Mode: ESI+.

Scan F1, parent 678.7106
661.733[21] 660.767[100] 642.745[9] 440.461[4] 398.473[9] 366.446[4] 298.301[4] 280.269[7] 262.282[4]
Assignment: Reads as inorganic or metal-containing ion. This scan alone may not settle the call. Eluted at 1498 s.

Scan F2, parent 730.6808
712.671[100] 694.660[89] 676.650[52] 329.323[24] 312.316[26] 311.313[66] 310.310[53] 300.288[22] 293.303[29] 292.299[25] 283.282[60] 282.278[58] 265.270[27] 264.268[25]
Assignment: Ion formula probably C44H90NO6+. The selected precursor is its M+2 isotope peak. Eluted at 1499 s.

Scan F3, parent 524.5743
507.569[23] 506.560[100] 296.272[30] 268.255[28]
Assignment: Ion formula probably C35H74NO+. Eluted at 1501 s.

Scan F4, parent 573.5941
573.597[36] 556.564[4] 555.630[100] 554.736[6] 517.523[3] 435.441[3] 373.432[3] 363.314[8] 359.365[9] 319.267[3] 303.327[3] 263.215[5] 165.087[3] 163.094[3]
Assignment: Ion formula probably C40H77O+. This scan alone may not settle the call. Much of the strong signal is not assigned to this ion. Eluted at 1501 s.

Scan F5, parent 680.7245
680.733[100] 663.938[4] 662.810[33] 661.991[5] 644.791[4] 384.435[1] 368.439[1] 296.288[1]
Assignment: Reads as inorganic or metal-containing ion. Eluted at 1503 s.

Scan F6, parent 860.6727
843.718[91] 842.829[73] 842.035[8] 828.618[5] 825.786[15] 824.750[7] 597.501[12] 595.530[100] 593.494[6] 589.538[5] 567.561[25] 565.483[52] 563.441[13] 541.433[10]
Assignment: Ion formula probably C55H90NO6+. Eluted at 1503 s.

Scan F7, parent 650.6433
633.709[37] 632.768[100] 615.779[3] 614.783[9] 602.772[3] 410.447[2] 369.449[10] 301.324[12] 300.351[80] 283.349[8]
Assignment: Ion formula C42H84NO3+; adduct and structure open. This scan alone may not settle the call. Much of the strong signal is not assigned to this ion. Eluted at 1506 s.

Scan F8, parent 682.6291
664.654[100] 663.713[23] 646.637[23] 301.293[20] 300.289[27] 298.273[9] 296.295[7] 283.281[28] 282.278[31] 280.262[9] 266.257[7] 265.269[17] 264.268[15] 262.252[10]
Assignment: Ion formula C42H84NO5+; adduct and structure open. This scan alone may not settle the call. Eluted at 1508 s.

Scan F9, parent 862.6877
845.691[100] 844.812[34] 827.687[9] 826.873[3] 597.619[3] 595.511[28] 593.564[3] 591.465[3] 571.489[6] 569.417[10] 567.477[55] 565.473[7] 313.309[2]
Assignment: Ion formula probably C55H92NO6+. Eluted at 1510 s.

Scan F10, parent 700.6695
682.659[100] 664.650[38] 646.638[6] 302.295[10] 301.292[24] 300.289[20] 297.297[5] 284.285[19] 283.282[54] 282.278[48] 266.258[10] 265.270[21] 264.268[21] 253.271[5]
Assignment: Ion formula probably C43H88NO5+. The selected precursor is its M+2 isotope peak. Eluted at 1512 s.

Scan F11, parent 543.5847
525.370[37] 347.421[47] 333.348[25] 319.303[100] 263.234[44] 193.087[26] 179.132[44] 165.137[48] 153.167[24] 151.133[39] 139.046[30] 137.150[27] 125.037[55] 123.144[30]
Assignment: Ion formula probably C39H75+. This scan alone may not settle the call. Much of the strong signal is not assigned to this ion. Eluted at 1512 s.

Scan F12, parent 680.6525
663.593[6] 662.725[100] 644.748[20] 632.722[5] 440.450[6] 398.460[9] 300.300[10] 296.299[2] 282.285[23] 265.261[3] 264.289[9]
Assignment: Ion formula C43H86NO4+; adduct and structure open. This scan alone may not settle the call. Much of the strong signal is not assigned to this ion. Eluted at 1512 s.

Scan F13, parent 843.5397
565.243[100][C33H33N4O5+] 564.234[3] 521.254[15][C32H33N4O3+] 503.243[68][C32H31N4O2+] 491.205[2]
Assignment: Ion formula probably C53H71N4O5+. Eluted at 1515 s.

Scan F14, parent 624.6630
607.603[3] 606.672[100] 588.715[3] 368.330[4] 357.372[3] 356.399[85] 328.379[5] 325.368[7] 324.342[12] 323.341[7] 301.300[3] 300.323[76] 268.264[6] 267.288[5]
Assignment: Ion formula probably C41H86NO2+. This scan alone may not settle the call. Eluted at 1516 s.

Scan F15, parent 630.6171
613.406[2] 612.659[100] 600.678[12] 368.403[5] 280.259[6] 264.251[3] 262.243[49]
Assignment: Ion formula probably C42H80NO2+. This scan alone may not settle the call. Much of the strong signal is not assigned to this ion. Eluted at 1516 s.

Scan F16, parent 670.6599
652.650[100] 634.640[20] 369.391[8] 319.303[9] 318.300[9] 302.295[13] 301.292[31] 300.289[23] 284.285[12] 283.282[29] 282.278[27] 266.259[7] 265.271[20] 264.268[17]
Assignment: Ion formula probably C42H86NO4+. The selected precursor is its M+2 isotope peak. Eluted at 1516 s.

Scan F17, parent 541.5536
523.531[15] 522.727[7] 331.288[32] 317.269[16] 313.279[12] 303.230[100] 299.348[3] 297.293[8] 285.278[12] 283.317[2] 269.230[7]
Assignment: Ion formula probably C35H73O3+. This scan alone may not settle the call. Much of the strong signal is not assigned to this ion. Eluted at 1518 s.

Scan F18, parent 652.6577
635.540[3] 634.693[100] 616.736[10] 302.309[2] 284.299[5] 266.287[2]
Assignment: Ion formula probably C42H86NO3+. This scan alone may not settle the call. Much of the strong signal is not assigned to this ion. Eluted at 1519 s.

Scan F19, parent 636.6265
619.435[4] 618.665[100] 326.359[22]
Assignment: Ion formula probably C41H82NO3+. Much of the strong signal is not assigned to this ion. Eluted at 1520 s.

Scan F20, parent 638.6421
620.632[100][C41H82NO2+ (loss of H2O)] 606.616[5][C40H80NO2+ (loss of CH4O)] 602.622[11][C41H80NO+ (loss of 2 H2O)] 382.403[3] 372.382[5][C23H50NO2+] 354.372[25][C23H48NO+] 336.361[11][C23H46N+] 328.349[2] 327.344[4] 326.341[4] 310.346[9][C21H44N+] 298.309[2] 284.294[12][C18H38NO+]
Assignment: Likely the lipid Cer 41:0;O2 (C41H83NO3, [M+H]+). Eluted at 1521 s.

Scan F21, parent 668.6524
650.643[100][C42H84NO3+ (loss of H2O)] 632.633[20][C42H82NO2+ (loss of 2 H2O)] 440.446[4] 412.414[5][C26H54NO2+] 368.388[16][C24H50NO+] 318.299[22][C18H40NO3+] 301.292[5] 300.289[62][C18H38NO2+] 283.282[5] 282.278[56][C18H36NO+] 265.252[14][C18H33O+] 264.268[35][C18H34N+] 252.268[5][C17H34N+] 95.085[3]
Assignment: Likely the lipid Cer 42:0;O3 (C42H85NO4, [M+H]+). Eluted at 1522 s.

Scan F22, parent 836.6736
819.649[51][C53H87O6+ (loss of NH3)] 818.781[23] 817.965[2] 801.706[7] 591.611[3] 573.498[7] 571.492[100][C34H67O6+] 569.471[14] 567.508[5] 565.451[11] 541.459[6][C36H61O3+] 539.441[5] 537.391[9][C35H53O4+] 517.510[10]
Assignment: Ion formula probably C53H90NO6+. Eluted at 1523 s.

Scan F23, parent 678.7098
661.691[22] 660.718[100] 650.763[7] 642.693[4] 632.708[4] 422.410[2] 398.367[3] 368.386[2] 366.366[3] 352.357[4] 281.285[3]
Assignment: Ion formula probably C45H92NO2+. This scan alone may not settle the call. Eluted at 1524 s.

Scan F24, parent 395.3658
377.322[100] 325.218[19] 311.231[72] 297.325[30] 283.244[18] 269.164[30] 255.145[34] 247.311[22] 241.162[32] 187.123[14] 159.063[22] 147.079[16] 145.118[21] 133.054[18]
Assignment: Ion formula probably C29H47+. This scan alone may not settle the call. Much of the strong signal is not assigned to this ion. Eluted at 1526 s.

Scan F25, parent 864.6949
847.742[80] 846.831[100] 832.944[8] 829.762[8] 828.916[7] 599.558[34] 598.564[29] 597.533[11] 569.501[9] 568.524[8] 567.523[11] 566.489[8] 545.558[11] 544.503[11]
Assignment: Ion formula probably C55H92NO6+. The selected precursor is its M+2 isotope peak. Eluted at 1527 s.

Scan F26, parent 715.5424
715.544[100][C51H71O2+ (precursor)] 697.671[19] 696.668[15] 364.357[6] 227.106[16][C15H15O2+] 225.091[9][C15H13O2+] 187.075[30][C12H11O2+] 161.132[5][C12H17+] 149.132[8][C11H17+] 135.116[7][C10H15+] 123.116[7][C9H15+] 121.101[7][C9H13+] 109.101[10][C8H13+] 95.085[9][C7H11+]
Assignment: Ion formula probably C51H71O2+. Eluted at 1529 s.

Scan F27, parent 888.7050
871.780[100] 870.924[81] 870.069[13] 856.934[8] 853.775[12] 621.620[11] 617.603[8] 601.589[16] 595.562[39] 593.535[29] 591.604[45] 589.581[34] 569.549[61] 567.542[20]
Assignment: Ion formula probably C57H94NO6+. Eluted at 1531 s.

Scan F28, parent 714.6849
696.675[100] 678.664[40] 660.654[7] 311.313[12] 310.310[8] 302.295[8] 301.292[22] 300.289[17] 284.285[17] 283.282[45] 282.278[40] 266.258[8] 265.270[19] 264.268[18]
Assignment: Ion formula probably C44H90NO5+. The selected precursor is its M+2 isotope peak. Eluted at 1537 s.

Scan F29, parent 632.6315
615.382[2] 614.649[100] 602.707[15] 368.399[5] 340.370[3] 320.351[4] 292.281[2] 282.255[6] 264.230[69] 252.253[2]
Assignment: Ion formula probably C42H82NO2+. Another ion of the same compound would help confirm this. Much of the strong signal is not assigned to this ion. Eluted at 1537 s.

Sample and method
Source given for the study: soil microbial community
Acquired on: LTQ Orbitrap Velos Pro
Method: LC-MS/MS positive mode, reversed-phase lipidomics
Material: arid grassland soil
Time: 10 min after wet-up
Treatment: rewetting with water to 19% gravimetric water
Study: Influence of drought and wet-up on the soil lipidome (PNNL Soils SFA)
Tags: soil lipidomics, drought, wet-up
